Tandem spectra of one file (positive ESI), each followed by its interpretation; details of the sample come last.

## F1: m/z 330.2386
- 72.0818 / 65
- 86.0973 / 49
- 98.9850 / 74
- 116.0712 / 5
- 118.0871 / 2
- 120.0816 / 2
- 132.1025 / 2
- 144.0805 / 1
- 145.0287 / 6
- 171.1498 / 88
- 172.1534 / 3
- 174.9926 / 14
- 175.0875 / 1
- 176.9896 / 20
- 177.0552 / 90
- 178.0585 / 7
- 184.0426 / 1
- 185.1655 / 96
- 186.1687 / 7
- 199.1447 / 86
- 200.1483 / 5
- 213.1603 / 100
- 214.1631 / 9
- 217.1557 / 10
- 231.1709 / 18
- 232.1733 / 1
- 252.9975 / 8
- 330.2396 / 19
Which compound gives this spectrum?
By mass alone: 116.0712 C5H10NO2+, 86.0973 C5H12N+, 72.0818 C4H10N+. Often a marker: 86.0973 (leucine or isoleucine immonium); isomers are possible. RT = 218 s

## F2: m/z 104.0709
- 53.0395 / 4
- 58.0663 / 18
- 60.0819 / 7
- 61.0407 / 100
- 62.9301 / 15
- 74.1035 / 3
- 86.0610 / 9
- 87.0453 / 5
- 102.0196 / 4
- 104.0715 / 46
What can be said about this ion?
By mass alone: 87.0453 C4H7O2+, 86.0610 C4H8NO+, 60.0819 C3H10N+. RT = 222 s

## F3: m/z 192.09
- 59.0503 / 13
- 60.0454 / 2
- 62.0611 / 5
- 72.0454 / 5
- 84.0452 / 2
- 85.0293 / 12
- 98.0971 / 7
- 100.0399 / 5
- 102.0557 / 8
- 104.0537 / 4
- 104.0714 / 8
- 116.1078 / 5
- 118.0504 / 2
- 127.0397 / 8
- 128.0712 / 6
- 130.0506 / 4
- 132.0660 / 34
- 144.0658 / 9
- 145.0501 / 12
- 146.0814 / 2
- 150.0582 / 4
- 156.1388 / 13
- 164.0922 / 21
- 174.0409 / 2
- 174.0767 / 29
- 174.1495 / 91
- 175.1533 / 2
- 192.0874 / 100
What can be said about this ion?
By mass alone: 116.1078 C6H14NO+, 98.0971 C6H12N+, 72.0454 C3H6NO+, 62.0611 C2H8NO+, 59.0503 C3H7O+. RT = 225 s

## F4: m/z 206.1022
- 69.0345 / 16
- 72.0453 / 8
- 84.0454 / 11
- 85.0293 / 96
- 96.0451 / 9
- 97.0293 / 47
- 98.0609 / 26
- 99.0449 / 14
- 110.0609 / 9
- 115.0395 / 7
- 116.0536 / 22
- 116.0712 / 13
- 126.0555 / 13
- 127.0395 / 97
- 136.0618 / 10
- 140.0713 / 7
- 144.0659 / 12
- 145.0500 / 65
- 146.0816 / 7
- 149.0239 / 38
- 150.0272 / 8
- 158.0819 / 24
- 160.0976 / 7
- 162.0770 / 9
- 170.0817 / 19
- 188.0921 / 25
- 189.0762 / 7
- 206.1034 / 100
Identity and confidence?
By mass alone: 160.0976 C7H14NO3+, 158.0819 C7H12NO3+, 146.0816 C6H12NO3+, 144.0659 C6H10NO3+, 140.0713 C7H10NO2+, 116.0712 C5H10NO2+, 115.0395 C5H7O3+, 99.0449 C5H7O2+, 98.0609 C5H8NO+, 85.0293 C4H5O2+, 84.0454 C4H6NO+, 72.0453 C3H6NO+, 69.0345 C4H5O+. RT = 238 s

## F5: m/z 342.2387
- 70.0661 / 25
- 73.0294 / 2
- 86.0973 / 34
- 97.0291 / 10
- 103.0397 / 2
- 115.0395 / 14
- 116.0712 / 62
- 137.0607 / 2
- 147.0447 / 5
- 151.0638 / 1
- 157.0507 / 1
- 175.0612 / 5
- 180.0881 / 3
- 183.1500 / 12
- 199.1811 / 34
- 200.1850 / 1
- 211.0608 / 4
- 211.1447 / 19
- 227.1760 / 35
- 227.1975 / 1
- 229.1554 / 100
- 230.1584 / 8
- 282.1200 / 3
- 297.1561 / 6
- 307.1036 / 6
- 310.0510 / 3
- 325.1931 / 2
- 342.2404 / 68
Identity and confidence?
By mass alone: 116.0712 C5H10NO2+, 115.0395 C5H7O3+, 97.0291 C5H5O2+, 86.0973 C5H12N+, 70.0661 C4H8N+. Often a marker: 86.0973 (leucine or isoleucine immonium), 70.0661 (proline immonium); isomers are possible. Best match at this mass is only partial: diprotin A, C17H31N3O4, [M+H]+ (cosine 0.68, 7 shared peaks). RT = 239 s

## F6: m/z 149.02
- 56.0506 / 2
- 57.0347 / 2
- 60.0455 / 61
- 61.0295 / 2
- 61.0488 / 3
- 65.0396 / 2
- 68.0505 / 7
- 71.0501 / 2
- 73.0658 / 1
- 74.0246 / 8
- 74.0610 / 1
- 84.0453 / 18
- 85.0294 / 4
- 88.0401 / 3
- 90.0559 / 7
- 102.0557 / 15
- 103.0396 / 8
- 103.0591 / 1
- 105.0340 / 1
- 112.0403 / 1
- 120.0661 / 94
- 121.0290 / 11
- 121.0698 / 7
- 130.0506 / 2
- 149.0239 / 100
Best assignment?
By mass alone: 74.0246 C2H4NO2+. RT = 241 s

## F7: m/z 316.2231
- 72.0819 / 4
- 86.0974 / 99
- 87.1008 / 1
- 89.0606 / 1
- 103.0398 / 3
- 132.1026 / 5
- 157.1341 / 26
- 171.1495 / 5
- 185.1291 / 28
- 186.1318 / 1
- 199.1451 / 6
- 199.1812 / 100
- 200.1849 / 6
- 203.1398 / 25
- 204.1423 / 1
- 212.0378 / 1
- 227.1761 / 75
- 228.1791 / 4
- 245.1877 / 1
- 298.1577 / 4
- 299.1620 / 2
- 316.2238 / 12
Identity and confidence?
By mass alone: 86.0974 C5H12N+. Often a marker: 86.0974 (leucine or isoleucine immonium); isomers are possible. RT = 242 s

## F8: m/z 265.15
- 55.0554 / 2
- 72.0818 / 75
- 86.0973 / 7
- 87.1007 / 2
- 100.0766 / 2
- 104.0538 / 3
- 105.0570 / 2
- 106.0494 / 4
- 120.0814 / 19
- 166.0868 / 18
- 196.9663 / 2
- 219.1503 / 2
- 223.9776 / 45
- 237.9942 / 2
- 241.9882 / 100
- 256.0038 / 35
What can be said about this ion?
By mass alone: 120.0814 C8H10N+, 86.0973 C5H12N+, 72.0818 C4H10N+. Often a marker: 120.0814 (phenylalanine immonium); isomers are possible. RT = 242 s

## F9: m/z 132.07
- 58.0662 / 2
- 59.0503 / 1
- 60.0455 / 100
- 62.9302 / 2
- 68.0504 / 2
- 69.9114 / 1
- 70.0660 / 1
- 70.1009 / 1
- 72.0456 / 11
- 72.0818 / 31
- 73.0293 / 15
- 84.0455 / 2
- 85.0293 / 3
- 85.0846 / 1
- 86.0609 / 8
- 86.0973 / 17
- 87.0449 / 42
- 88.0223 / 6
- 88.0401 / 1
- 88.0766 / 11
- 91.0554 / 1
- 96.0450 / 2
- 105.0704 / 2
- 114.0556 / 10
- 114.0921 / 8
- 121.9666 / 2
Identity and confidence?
No annotation. RT = 245 s

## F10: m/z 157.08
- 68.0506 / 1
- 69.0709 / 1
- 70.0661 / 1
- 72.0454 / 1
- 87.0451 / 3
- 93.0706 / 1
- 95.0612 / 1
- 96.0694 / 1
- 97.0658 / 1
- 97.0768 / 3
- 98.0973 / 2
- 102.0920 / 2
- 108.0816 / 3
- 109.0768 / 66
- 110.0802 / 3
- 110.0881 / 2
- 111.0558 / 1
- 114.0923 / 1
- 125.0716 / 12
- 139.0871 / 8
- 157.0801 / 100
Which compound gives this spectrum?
By mass alone: 109.0768 C6H9N2+. RT = 250 s

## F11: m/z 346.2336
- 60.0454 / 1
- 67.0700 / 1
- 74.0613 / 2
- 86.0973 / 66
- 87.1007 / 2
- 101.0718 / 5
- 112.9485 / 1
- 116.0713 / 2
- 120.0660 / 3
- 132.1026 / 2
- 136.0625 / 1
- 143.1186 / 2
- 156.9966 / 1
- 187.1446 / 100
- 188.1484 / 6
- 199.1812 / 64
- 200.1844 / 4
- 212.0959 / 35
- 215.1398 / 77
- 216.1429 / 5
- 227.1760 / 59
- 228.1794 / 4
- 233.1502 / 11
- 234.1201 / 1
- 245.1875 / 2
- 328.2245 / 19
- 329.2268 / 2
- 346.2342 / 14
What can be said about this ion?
By mass alone: 101.0718 C4H9N2O+, 86.0973 C5H12N+. Often a marker: 86.0973 (leucine or isoleucine immonium); isomers are possible. RT = 255 s

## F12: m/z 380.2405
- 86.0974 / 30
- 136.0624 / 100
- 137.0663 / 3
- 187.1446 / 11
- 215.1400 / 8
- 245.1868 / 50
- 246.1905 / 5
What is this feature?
By mass alone: 136.0624 C5H6N5+, 86.0974 C5H12N+. Often a marker: 136.0624 (protonated adenine), 86.0974 (leucine or isoleucine immonium); isomers are possible. RT = 259 s

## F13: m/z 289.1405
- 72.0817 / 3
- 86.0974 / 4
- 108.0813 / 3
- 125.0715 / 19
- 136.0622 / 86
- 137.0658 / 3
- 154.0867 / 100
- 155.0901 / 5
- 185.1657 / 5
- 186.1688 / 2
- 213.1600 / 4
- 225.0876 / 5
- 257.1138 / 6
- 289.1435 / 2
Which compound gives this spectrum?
By mass alone: 125.0715 C6H9N2O+. RT = 263 s

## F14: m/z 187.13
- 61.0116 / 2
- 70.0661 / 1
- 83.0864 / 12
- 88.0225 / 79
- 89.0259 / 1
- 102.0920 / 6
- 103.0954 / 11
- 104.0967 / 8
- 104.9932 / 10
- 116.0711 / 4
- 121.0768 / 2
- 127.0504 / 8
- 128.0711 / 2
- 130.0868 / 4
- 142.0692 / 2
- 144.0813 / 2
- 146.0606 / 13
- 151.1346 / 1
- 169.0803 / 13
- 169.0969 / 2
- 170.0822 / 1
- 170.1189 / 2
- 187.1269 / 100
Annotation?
Not annotated. RT = 264 s

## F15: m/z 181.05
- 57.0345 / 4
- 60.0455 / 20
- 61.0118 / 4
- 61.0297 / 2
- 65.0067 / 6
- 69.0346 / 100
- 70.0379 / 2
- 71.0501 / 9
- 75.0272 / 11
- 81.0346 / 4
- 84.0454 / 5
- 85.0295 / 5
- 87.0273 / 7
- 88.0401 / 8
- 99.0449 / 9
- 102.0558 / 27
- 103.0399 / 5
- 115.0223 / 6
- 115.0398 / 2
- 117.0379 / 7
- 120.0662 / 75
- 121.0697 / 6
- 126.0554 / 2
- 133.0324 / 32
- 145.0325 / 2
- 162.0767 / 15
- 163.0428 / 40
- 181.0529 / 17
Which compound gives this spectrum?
By mass alone: 120.0662 C4H10NO3+, 102.0558 C4H8NO2+, 99.0449 C5H7O2+, 88.0401 C3H6NO2+, 71.0501 C4H7O+, 69.0346 C4H5O+, 60.0455 C2H6NO+. RT = 270 s

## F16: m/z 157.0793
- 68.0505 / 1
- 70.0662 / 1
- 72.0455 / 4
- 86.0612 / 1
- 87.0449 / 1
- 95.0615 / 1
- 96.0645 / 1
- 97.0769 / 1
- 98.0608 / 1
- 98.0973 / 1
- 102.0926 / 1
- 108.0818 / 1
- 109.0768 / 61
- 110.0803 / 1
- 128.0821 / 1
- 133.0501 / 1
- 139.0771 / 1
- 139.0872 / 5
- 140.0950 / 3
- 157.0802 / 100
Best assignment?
By mass alone: 109.0768 C6H9N2+. RT = 271 s

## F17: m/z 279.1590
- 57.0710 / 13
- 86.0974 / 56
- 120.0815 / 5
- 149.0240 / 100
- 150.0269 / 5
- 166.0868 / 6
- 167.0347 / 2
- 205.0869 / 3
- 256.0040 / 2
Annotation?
By mass alone: 120.0815 C8H10N+, 86.0974 C5H12N+. Often a marker: 86.0974 (leucine or isoleucine immonium); isomers are possible. RT = 273 s

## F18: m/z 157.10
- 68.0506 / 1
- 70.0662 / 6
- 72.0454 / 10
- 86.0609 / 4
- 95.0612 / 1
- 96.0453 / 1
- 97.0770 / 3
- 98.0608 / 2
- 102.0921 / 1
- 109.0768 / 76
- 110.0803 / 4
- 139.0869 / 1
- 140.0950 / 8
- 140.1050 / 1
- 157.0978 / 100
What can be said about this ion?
By mass alone: 72.0454 C3H6NO+, 70.0662 C4H8N+. RT = 282 s

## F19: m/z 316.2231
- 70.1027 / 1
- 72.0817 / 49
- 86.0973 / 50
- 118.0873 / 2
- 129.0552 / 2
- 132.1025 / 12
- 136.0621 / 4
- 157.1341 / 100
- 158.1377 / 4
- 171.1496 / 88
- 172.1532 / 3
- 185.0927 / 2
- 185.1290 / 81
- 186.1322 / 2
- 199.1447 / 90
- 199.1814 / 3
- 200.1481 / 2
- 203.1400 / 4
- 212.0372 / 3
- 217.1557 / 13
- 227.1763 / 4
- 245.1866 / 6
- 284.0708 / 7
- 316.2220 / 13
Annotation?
By mass alone: 132.1025 C6H14NO2+, 86.0973 C5H12N+, 72.0817 C4H10N+. Often a marker: 86.0973 (leucine or isoleucine immonium); isomers are possible. RT = 283 s

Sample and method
Sample origin: Avena barbata
Instrument: Q Exactive
Preparation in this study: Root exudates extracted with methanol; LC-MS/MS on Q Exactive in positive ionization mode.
Material: root exudate
Method: positive mode, MS/MS, Q Exactive
Extract: methanol
Time: 9 weeks
Setting: hydroponic culture
Data set: Avena barbata exudates at different growth stages
Repository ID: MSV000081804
